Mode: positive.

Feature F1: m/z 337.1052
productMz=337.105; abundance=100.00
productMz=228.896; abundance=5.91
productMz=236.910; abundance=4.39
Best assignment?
Ion formula probably C18H18NaO5+. Another ion of the same compound would help confirm this. It comes off at 10.1 min.

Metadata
MS platform: maXis
Run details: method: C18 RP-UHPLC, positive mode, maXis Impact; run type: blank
Project: GFOP - Food - Plate3 fermentedLQ
Accession: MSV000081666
